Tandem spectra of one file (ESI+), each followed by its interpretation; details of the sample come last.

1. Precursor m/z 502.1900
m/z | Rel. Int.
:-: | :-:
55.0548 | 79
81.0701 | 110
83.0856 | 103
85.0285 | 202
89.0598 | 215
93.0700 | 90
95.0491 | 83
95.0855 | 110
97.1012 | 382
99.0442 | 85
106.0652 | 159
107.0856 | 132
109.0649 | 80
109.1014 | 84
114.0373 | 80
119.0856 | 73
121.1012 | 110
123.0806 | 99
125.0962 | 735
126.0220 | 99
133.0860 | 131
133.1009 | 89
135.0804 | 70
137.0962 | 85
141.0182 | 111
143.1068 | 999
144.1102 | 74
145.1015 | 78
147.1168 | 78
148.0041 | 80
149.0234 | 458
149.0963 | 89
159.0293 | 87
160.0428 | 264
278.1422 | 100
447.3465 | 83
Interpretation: Tentative formulas, best first: C26H32NO7S+ (score 0.64, explains 100%). Top candidate: [M+H]+ of C26H31NO7S. If C26H32NO7S+: peaks explained: 278.1422 C12H24NO4S+, 160.0428 C6H10NO2S+, 159.0293 C6H7O5+, 149.0963 C10H13O+, 149.0234 C8H5O3+, 147.1168 C11H15+, 145.1015 C11H13+, 143.1068 C8H15O2+, 141.0182 C6H5O4+, 137.0962 C9H13O+, 135.0804 C9H11O+, 133.1009 C10H13+, 126.0220 C2H8NO3S+, 125.0962 C8H13O+, 123.0806 C8H11O+, 121.1012 C9H13+, 119.0856 C9H11+, 114.0373 C5H8NS+, 109.1014 C8H13+, 109.0649 C7H9O+, 107.0856 C8H11+, 106.0652 C7H8N+, 99.0442 C5H7O2+, 97.1012 C7H13+, 95.0855 C7H11+, 95.0491 C6H7O+, 93.0700 C7H9+, 85.0285 C4H5O2+, 83.0856 C6H11+, 81.0701 C6H9+, 55.0548 C4H7+. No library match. RT 157 s.

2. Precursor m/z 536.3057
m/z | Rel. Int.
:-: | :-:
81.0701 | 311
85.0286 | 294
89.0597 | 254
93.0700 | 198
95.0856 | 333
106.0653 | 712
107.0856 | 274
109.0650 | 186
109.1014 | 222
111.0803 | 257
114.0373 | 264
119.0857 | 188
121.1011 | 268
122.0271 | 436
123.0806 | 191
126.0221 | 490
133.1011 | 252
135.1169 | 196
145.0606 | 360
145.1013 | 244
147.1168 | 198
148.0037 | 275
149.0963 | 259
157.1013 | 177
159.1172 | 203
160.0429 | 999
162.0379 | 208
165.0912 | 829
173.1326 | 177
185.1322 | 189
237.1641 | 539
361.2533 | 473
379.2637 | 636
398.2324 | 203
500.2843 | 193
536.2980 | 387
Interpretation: Mass differences fit 2 H2O to 500.2843. Small ions: 173.1326 C13H17+, 159.1172 C12H15+, 157.1013 C12H13+, 149.0963 C10H13O+, 147.1168 C11H15+, 145.1013 C11H13+, 145.0606 C5H9N2O3+, 135.1169 C10H15+, 133.1011 C10H13+, 123.0806 C8H11O+, 121.1011 C9H13+, 119.0857 C9H11+, 109.1014 C8H13+, 109.0650 C7H9O+, 107.0856 C8H11+, 106.0653 C7H8N+, 95.0856 C7H11+, 93.0700 C7H9+, 89.0597 C4H9O2+, 85.0286 C4H5O2+, 81.0701 C6H9+. Possible markers: 89.0597 (polyethylene glycol unit). Tentative formulas, best first: C29H46NO6S+ (score 0.30, explains 95%). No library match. RT 161 s.

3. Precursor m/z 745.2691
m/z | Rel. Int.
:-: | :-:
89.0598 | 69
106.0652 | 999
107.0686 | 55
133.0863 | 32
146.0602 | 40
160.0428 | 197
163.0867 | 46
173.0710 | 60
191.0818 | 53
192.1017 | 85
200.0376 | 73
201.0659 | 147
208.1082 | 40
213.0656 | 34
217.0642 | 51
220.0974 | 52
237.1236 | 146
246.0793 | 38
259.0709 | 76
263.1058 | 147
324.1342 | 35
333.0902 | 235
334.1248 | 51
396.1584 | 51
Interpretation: Small ions: 106.0652 C7H8N+, 89.0598 C4H9O2+. No confident formula. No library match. RT 162 s.

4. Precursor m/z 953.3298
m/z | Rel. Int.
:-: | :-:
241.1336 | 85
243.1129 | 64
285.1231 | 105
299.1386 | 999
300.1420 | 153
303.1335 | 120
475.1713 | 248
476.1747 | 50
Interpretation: Best ion formula, uncertain: C45H53N4O19+. RT 162 s.
Assigned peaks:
m/z 241.1336 C15H17N2O+
m/z 243.1129 C14H15N2O2+
m/z 285.1231 C16H17N2O3+
m/z 299.1386 C17H19N2O3+
m/z 303.1335 C16H19N2O4+

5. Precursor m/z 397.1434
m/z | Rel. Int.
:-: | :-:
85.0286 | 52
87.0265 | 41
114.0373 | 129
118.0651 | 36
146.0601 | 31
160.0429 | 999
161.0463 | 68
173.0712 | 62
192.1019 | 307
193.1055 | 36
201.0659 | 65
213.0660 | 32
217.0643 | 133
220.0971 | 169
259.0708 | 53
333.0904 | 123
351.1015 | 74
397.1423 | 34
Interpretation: Small ions: 85.0286 C4H5O2+. Tentative formulas, best first: C18H25N2O6S+ (score 0.44, explains 93%). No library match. RT 163 s.

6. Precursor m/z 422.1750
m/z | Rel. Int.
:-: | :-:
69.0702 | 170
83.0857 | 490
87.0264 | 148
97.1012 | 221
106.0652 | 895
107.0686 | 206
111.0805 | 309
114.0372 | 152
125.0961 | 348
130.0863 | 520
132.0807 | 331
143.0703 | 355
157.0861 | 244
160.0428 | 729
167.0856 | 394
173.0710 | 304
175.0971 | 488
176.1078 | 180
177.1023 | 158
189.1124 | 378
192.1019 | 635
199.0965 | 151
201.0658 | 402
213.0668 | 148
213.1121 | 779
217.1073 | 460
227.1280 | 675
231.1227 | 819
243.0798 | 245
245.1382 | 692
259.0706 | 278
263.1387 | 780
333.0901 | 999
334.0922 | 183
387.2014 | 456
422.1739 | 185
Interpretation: Small ions: 157.0861 C8H13O3+, 143.0703 C7H11O3+, 132.0807 C9H10N+, 130.0863 C6H12NO2+, 125.0961 C8H13O+, 111.0805 C7H11O+, 106.0652 C7H8N+, 97.1012 C7H13+, 83.0857 C6H11+, 69.0702 C5H9+. Tentative formulas, best first: C20H28N3O5S+ (score 0.45, explains 96%). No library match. RT 164 s.

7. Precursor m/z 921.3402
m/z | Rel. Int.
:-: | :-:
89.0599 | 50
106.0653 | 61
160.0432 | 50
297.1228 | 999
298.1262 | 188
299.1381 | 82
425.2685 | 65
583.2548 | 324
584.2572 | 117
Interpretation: Small ions: 106.0653 C7H8N+, 89.0599 C4H9O2+. No confident formula. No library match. RT 168 s.

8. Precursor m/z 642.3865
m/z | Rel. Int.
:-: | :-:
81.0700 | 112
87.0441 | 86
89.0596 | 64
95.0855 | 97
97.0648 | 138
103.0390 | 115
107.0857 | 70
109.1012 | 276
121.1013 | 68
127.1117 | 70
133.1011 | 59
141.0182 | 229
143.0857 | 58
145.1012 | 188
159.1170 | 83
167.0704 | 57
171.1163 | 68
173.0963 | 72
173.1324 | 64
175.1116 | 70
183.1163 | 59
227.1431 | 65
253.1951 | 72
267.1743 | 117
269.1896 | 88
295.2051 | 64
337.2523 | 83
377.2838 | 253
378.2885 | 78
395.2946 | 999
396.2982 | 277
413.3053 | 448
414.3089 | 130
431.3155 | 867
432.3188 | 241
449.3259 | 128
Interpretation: Small ions: 173.1324 C13H17+, 171.1163 C13H15+, 159.1170 C12H15+, 145.1012 C11H13+, 143.0857 C11H11+, 133.1011 C10H13+, 121.1013 C9H13+, 109.1012 C8H13+, 107.0857 C8H11+, 103.0390 C4H7O3+, 97.0648 C6H9O+, 95.0855 C7H11+, 89.0596 C4H9O2+, 87.0441 C4H7O2+, 81.0700 C6H9+. No confident formula. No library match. RT 170 s.

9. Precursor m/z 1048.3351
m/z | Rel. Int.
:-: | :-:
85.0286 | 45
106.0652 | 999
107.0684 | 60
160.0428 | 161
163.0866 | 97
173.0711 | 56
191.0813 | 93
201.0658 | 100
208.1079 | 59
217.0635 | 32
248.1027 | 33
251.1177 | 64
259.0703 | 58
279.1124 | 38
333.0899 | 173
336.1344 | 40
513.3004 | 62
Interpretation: Tentatively CC1(C)SC(C(NC(=O)C(N)c2ccccc2)C(=O)NC(C(=O)NC(C(=O)NC(C(=O)NC2C(=O)N3C2SC(C)(C)C3C(=O)O)c2ccccc2)C2NC(C(=O)O)C(C)(C)S2)c2ccccc2)NC1C(=O)O or a related isomer (C48H57N9O12S3, [M+H]+). Likely class: Peptidomimetics. RT 171 s.
Assigned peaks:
m/z 85.0286 C4H5O2+
m/z 106.0652 C7H8N+
m/z 160.0428 C6H10NO2S+
m/z 163.0866 C9H11N2O+
m/z 173.0711 C10H9N2O+
m/z 191.0813 C10H11N2O2+
Candidates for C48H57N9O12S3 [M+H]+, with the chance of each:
CC1(C)SC(C(NC(=O)C(N)c2ccccc2)C(=O)NC(C(=O)NC(C(=O)NC(C(=O)NC2C(=O)N3C2SC(C)(C)C3C(=O)O)c2ccccc2)C2NC(C(=O)O)C(C)(C)S2)c2ccccc2)NC1C(=O)O, p=0.68
not listed, p=0.32

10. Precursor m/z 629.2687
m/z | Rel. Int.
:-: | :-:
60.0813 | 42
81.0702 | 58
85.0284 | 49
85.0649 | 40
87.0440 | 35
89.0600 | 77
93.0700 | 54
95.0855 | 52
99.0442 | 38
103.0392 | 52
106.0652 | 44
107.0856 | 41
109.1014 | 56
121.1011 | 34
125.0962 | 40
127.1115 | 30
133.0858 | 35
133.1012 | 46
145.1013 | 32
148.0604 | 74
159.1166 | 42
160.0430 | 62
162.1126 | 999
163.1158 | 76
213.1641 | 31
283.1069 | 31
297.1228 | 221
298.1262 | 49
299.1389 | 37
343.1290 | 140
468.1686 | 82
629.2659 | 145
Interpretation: Small ions: 162.1126 C7H16NO3+, 109.1014 C8H13+, 103.0392 C4H7O3+, 95.0855 C7H11+, 93.0700 C7H9+, 89.0600 C4H9O2+, 81.0702 C6H9+. No confident formula. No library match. RT 172 s.

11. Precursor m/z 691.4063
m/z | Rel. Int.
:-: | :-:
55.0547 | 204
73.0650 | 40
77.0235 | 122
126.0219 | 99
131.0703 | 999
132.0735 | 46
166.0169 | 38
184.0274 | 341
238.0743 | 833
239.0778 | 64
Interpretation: Small ions: 77.0235 C2H5O3+, 55.0547 C4H7+. No confident formula. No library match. RT 179 s.

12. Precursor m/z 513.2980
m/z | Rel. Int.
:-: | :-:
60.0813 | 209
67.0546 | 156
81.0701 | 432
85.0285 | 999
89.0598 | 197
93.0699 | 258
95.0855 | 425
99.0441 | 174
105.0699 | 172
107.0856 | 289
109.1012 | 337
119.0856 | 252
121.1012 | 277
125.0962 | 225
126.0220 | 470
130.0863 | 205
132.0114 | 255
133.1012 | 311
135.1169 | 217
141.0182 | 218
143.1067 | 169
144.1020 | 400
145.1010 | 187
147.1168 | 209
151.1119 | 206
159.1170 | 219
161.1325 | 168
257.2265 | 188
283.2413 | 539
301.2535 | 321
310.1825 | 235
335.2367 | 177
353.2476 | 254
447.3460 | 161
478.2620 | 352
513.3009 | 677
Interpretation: Mass differences fit H2O + NH3 to 478.2620. Small ions: 161.1325 C12H17+, 159.1170 C12H15+, 151.1119 C10H15O+, 147.1168 C11H15+, 145.1010 C11H13+, 144.1020 C7H14NO2+, 143.1067 C8H15O2+, 135.1169 C10H15+, 133.1012 C10H13+, 130.0863 C6H12NO2+, 125.0962 C8H13O+, 121.1012 C9H13+, 119.0856 C9H11+, 109.1012 C8H13+, 107.0856 C8H11+, 105.0699 C8H9+, 99.0441 C5H7O2+, 95.0855 C7H11+, 93.0699 C7H9+, 89.0598 C4H9O2+, 85.0285 C4H5O2+, 81.0701 C6H9+, 67.0546 C5H7+, 60.0813 C3H10N+. Possible markers: 89.0598 (polyethylene glycol unit), 85.0285 (the acylcarnitine marker). Tentative formulas, best first: C26H45N2O6S+ (score 0.15, explains 100%). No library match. RT 180 s.

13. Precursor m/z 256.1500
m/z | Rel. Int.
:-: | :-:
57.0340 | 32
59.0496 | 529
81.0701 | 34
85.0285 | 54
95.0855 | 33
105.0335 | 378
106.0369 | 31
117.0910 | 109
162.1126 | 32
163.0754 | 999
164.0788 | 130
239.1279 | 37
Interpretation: Small ions: 59.0496 C3H7O+. No confident formula. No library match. RT 181 s.

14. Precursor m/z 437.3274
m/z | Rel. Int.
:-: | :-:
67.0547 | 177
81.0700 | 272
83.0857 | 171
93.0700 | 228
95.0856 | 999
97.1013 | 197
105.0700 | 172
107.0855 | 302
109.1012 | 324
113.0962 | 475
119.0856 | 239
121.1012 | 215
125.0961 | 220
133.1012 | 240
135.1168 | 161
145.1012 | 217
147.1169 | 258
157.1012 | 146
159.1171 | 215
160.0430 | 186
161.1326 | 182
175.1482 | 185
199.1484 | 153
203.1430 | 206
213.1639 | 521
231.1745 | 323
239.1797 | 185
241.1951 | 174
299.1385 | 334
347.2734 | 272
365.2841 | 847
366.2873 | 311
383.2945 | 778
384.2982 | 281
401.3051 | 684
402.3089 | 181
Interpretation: C26H45O5+; most likely C26H44O5 as [M+H]+. No structure assigned. Likely class: Steroids and steroid derivatives. RT 181 s.
Assigned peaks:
m/z 67.0547 C5H7+
m/z 81.0700 C6H9+
m/z 83.0857 C6H11+
m/z 93.0700 C7H9+
m/z 95.0856 C7H11+
m/z 97.1013 C7H13+
m/z 105.0700 C8H9+
m/z 107.0855 C8H11+
m/z 109.1012 C8H13+
m/z 113.0962 C7H13O+
m/z 119.0856 C9H11+
m/z 121.1012 C9H13+
m/z 125.0961 C8H13O+
m/z 133.1012 C10H13+
m/z 135.1168 C10H15+
m/z 145.1012 C11H13+
m/z 147.1169 C11H15+
m/z 157.1012 C12H13+
m/z 159.1171 C12H15+
m/z 161.1326 C12H17+
m/z 175.1482 C13H19+
m/z 199.1484 C15H19+
m/z 203.1430 C14H19O+
m/z 213.1639 C16H21+
m/z 231.1745 C16H23O+
m/z 239.1797 C18H23+
m/z 347.2734 C26H35+ loss of H10O5
m/z 365.2841 C26H37O+ loss of H8O4
m/z 383.2945 C26H39O2+ loss of 3 H2O
m/z 401.3051 C26H41O3+ loss of 2 H2O

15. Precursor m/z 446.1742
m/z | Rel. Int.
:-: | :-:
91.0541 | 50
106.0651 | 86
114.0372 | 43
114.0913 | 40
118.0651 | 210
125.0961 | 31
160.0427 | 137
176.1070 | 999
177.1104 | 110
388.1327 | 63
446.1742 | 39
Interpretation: C22H28N3O5S+; most likely C22H27N3O5S as [M+H]+. No structure assigned. RT 184 s.
Assigned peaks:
m/z 91.0541 C7H7+
m/z 106.0651 C7H8N+
m/z 114.0372 C5H8NS+
m/z 118.0651 C8H8N+
m/z 160.0427 C6H10NO2S+
m/z 176.1070 C11H14NO+
m/z 388.1327 C19H22N3O4S+ loss of C3H6O
m/z 446.1742 C22H28N3O5S+ precursor

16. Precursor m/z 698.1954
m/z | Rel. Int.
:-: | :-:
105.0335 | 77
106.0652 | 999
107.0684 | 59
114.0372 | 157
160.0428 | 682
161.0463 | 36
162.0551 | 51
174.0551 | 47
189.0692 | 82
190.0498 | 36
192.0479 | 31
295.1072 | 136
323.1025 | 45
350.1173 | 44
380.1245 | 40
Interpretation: Best ion formula, uncertain: C32H36N5O9S2+. RT 189 s.
Assigned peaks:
m/z 105.0335 C7H5O+
m/z 106.0652 C7H8N+
m/z 114.0372 C5H8NS+
m/z 160.0428 C6H10NO2S+
m/z 162.0551 C9H8NO2+
m/z 174.0551 C10H8NO2+

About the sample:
Species: Homo sapiens
MS platform: Q Exactive
Extract: ethanol-water (9:1)
Material: feces
Method: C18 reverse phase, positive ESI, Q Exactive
Time: day 5
